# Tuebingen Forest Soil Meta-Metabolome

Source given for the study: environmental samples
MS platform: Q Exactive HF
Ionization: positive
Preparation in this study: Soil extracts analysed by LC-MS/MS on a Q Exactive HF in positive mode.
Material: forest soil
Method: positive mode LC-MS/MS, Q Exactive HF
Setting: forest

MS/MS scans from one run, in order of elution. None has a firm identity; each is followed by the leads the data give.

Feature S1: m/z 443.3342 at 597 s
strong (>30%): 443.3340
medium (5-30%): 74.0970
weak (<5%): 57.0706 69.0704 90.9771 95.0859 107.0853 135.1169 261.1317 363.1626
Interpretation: Ion formula probably C23H48NaO6+.

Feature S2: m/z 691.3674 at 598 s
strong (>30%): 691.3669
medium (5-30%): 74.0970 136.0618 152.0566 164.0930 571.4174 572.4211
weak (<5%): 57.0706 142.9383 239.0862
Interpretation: Fragments with one fitting formula: 164.0930 C7H10N5+, 136.0618 C5H6N5+. Often a marker: 136.0618 (protonated adenine); isomers are possible.

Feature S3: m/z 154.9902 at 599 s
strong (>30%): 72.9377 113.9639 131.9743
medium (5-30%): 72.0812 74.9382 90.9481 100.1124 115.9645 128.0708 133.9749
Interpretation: Likely inorganic or metal-containing ion.

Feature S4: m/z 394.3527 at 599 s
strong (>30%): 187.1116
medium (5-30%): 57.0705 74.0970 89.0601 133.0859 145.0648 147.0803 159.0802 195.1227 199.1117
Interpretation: Composition C21H48NO5+; not identified further. A better scan would help confirm this.

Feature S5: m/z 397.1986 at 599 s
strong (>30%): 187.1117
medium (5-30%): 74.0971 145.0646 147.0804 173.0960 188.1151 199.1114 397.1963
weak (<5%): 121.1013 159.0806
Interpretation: Ion formula probably C22H30NaO5+.
Fragment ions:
  145.0646 C10H9O+
  147.0804 C10H11O+
  159.0806 C11H11O+
  173.0960 C12H13O+
  187.1117 C13H15O+
  199.1114 C14H15O+
  397.1963 precursor

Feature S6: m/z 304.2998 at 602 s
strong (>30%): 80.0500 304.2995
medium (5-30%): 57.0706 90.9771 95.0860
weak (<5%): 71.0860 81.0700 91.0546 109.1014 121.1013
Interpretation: Tentatively Cetylpyridinium, CCCCCCCCCCCCCCCC[n+]1ccccc1 or a related isomer (C21H38N, [M]+). Class: Pyridines and derivatives.
Fragment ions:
  57.0706 C4H9+
  71.0860 C5H11+
  80.0500 C5H6N+
  81.0700 C6H9+
  91.0546 C7H7+
  95.0860 C7H11+
  109.1014 C8H13+
  304.2995 precursor
Structure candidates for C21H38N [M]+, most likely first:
  Cetylpyridinium, CCCCCCCCCCCCCCCC[n+]1ccccc1, p=0.64
  other, p=0.36

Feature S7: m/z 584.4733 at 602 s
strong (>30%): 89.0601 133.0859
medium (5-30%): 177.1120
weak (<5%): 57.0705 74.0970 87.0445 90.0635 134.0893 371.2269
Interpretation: Tentatively CCCCCCCCCCCCCCOCCOCCOCCOCCOCCOCCOCCOCCO or a related isomer (C30H62O9, [M+NH4]+). Class: Organooxygen compounds.
Fragment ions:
  89.0601 C4H9O2+
  177.1120 C8H17O4+
Structure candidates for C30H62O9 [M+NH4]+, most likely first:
  CCCCCCCCCCCCCCOCCOCCOCCOCCOCCOCCOCCOCCO, p=0.59
  other, p=0.41

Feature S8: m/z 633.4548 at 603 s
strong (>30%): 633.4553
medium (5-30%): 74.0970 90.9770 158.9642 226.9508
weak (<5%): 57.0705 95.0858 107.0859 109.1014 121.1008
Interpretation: Ion formula probably C32H66NaO10+. Another ion of the same compound would help confirm this.

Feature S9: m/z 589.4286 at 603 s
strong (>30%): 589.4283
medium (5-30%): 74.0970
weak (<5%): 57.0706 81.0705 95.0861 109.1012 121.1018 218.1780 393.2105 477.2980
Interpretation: Composition C30H62NaO9+; not identified further. Another ion of the same compound would help confirm this.

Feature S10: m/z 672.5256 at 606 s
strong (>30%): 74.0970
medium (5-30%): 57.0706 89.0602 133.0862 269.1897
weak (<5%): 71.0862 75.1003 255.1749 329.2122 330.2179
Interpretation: Ion formula probably C34H74NO11+. Class: Organooxygen compounds.
Fragment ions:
  57.0706 C4H9+
  89.0602 C4H9O2+
  269.1897 C19H25O+

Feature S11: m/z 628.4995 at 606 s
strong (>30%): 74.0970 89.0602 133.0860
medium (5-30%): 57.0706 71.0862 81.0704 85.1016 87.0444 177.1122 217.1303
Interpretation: Ion formula probably C32H70NO10+. Class: Organooxygen compounds.
Fragment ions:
  57.0706 C4H9+
  71.0862 C5H11+
  81.0704 C6H9+
  85.1016 C6H13+
  87.0444 C4H7O2+
  89.0602 C4H9O2+
  177.1122 C8H17O4+

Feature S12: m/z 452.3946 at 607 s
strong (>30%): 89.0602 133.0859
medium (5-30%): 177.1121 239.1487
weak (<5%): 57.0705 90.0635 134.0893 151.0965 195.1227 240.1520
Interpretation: [M+NH4]+ of C24H50O6; probably CCCCCCCCCCCCCCOCCOCCOCCOCCOCCO or a near isomer. Class: Organooxygen compounds.
Fragment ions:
  151.0965 C6H15O4+
  239.1487 C10H23O6+
Structure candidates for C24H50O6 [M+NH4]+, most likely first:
  CCCCCCCCCCCCCCOCCOCCOCCOCCOCCO, p=0.74
  other, p=0.26

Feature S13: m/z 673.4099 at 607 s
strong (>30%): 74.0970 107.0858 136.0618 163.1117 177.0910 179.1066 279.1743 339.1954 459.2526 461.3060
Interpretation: Fragments with one fitting formula: 163.1117 C11H15O+, 136.0618 C5H6N5+, 107.0858 C8H11+. Often a marker: 136.0618 (protonated adenine); isomers are possible.

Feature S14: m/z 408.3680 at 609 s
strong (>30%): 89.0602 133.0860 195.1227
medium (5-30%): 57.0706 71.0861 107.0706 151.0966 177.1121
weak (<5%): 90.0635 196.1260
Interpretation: Tentatively 2-[2-[2-(2-tetradecoxyethoxy)ethoxy]ethoxy]ethanol, CCCCCCCCCCCCCCOCCOCCOCCOCCO or a related isomer (C22H46O5, [M+NH4]+). Class: Organooxygen compounds.
Fragment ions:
  57.0706 C4H9+
  71.0861 C5H11+
  107.0706 C4H11O3+
  151.0966 C6H15O4+
  195.1227 C8H19O5+
Structure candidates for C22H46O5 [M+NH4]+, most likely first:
  2-[2-[2-(2-tetradecoxyethoxy)ethoxy]ethoxy]ethanol, CCCCCCCCCCCCCCOCCOCCOCCOCCO, p=0.64
  other, p=0.36

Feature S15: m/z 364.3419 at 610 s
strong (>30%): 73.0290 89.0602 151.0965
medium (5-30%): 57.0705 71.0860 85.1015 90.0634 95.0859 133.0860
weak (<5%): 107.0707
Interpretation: Tentatively 2-[2-(2-tetradecoxyethoxy)ethoxy]ethanol, CCCCCCCCCCCCCCOCCOCCOCCO or a related isomer (C20H42O4, [M+NH4]+). Class: Organooxygen compounds.
Fragment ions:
  57.0705 C4H9+
  71.0860 C5H11+
  73.0290 C3H5O2+
  85.1015 C6H13+
  95.0859 C7H11+
  107.0707 C4H11O3+
  151.0965 C6H15O4+
Structure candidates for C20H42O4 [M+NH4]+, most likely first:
  2-[2-(2-tetradecoxyethoxy)ethoxy]ethanol, CCCCCCCCCCCCCCOCCOCCOCCO, p=0.69
  other, p=0.31

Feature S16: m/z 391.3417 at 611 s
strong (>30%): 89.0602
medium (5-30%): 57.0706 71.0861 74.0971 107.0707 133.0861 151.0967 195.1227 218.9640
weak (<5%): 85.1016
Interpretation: Tentatively 2-[2-[2-(2-tetradecoxyethoxy)ethoxy]ethoxy]ethanol, CCCCCCCCCCCCCCOCCOCCOCCOCCO or a related isomer (C22H46O5, [M+H]+).
Fragment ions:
  57.0706 C4H9+
  71.0861 C5H11+
  85.1016 C6H13+
  107.0707 C4H11O3+
  151.0967 C6H15O4+
  195.1227 C8H19O5+
Structure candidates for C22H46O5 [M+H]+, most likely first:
  2-[2-[2-(2-tetradecoxyethoxy)ethoxy]ethoxy]ethanol, CCCCCCCCCCCCCCOCCOCCOCCOCCO, p=0.69
  other, p=0.31

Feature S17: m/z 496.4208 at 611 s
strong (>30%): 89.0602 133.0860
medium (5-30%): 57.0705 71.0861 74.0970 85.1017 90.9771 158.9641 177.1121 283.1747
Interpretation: Tentatively 3,6,9,12,15,18-Hexaoxadotriacontan-1-ol, CCCCCCCCCCCCCCOCCOCCOCCOCCOCCOCCO or a related isomer (C26H54O7, [M+NH4]+).
Fragment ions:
  57.0705 C4H9+
  71.0861 C5H11+
  85.1017 C6H13+
  283.1747 C12H27O7+
Structure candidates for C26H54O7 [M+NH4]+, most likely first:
  3,6,9,12,15,18-Hexaoxadotriacontan-1-ol, CCCCCCCCCCCCCCOCCOCCOCCOCCOCCOCCO, p=0.57
  other, p=0.43

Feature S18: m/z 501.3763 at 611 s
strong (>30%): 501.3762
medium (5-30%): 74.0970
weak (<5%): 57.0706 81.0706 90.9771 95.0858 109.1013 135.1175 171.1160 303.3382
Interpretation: Composition C26H54NaO7+; not identified further. Another ion of the same compound would help confirm this.

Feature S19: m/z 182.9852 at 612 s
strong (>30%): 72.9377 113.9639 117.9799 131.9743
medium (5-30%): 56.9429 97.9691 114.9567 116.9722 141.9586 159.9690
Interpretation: Likely inorganic or metal-containing ion.

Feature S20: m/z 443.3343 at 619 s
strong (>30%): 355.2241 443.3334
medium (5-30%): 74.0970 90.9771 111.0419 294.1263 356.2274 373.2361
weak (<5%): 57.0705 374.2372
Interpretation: Ion formula probably C23H48NaO6+. A better scan would help confirm this.

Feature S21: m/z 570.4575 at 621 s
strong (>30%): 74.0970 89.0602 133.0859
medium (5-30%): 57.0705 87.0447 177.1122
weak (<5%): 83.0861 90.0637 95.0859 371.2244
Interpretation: Ion formula probably C29H64NO9+. Class: Organooxygen compounds.
Fragment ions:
  57.0705 C4H9+
  87.0447 C4H7O2+
  89.0602 C4H9O2+
  177.1122 C8H17O4+

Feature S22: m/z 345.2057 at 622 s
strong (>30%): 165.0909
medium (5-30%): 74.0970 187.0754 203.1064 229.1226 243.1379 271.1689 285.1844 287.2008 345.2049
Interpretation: C21H29O4+; most likely C21H28O4 as [M+H]+. No structure assigned.
Fragment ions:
  165.0909 C10H13O2+
  187.0754 C12H11O2+
  203.1064 C13H15O2+
  229.1226 C15H17O2+
  243.1379 C16H19O2+
  271.1689 C18H23O2+ (C3H6O2 lost)
  285.1844 C19H25O2+ (C2H4O2 lost)
  287.2008 C19H27O2+ (C2H2O2 lost)
  345.2049 precursor

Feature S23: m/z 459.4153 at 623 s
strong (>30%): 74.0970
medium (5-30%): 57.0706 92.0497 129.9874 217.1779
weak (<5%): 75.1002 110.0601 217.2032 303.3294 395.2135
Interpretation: Fragments with one fitting formula: 92.0497 C6H6N+, 74.0970 C4H12N+. Ranked ion formulas (unconfirmed): C26H55N2O4+, score 0.20.

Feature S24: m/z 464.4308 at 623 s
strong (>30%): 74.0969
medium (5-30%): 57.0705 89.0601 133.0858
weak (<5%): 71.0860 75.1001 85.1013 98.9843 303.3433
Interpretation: Fragments with one fitting formula: 89.0601 C4H9O2+, 74.0969 C4H12N+.

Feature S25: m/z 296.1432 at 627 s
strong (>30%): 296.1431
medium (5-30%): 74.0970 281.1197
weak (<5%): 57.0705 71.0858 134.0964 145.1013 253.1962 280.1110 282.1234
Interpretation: Fragments with one fitting formula: 145.1013 C11H13+, 134.0964 C9H12N+, 71.0858 C5H11+.

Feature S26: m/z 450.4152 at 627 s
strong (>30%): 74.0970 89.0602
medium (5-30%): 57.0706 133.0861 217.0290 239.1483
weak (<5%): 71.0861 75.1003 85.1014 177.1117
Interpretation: Ion formula probably C25H56NO5+.
Fragment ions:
  57.0706 C4H9+

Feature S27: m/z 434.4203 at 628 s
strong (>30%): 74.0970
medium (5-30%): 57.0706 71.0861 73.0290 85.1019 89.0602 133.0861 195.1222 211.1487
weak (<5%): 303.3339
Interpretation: Fragments with one fitting formula: 89.0602 C4H9O2+, 74.0970 C4H12N+. Often a marker: 89.0602 (polyethylene glycol unit); isomers are possible.

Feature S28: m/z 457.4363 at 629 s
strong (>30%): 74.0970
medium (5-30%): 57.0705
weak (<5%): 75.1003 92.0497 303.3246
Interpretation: Ion formula probably C27H57N2O3+. A better scan would help confirm this.
Fragment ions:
  57.0705 C4H9+
  74.0970 C4H12N+

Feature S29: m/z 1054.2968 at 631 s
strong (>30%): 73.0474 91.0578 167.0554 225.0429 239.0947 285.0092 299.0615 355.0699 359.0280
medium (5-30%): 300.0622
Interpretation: Likely siloxane background ion.

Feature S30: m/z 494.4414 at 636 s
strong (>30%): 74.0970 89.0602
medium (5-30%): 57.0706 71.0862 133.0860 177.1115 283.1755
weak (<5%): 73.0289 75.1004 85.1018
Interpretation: Ion formula probably C27H60NO6+.
Fragment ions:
  57.0706 C4H9+
  71.0862 C5H11+

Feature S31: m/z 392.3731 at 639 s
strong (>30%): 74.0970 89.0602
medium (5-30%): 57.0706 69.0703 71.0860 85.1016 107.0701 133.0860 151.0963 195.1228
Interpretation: Ion formula probably C22H50NO4+. Class: Organooxygen compounds.
Fragment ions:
  57.0706 C4H9+
  69.0703 C5H9+
  71.0860 C5H11+
  85.1016 C6H13+
  107.0701 C4H11O3+
  151.0963 C6H15O4+

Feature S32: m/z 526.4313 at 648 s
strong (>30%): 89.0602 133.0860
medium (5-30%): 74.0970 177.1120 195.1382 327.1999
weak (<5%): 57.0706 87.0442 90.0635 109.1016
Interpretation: Ion formula probably C27H60NO8+. Class: Organooxygen compounds.
Fragment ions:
  195.1382 C12H19O2+
Structure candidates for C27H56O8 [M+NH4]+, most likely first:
  CCCCCCCCCCCCCOCCOCCOCCOCCOCCOCCOCCO, p=0.24
  CC(C)CCCCCCCCCCOCCOCCOCCOCCOCCOCCOCCO, p=0.03
  CCCCCCCCCCCC(C)OCCOCCOCCOCCOCCOCCOCCO (in silico), p=0.03
  other, p=0.70

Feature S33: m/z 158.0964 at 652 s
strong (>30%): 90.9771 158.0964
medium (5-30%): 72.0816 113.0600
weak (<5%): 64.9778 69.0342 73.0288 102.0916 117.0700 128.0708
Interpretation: Composition C11H12N+; not identified further. May be an in-source fragment.

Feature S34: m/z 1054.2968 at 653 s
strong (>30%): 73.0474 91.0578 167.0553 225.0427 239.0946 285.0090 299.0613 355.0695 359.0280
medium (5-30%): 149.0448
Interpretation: Likely siloxane background ion.
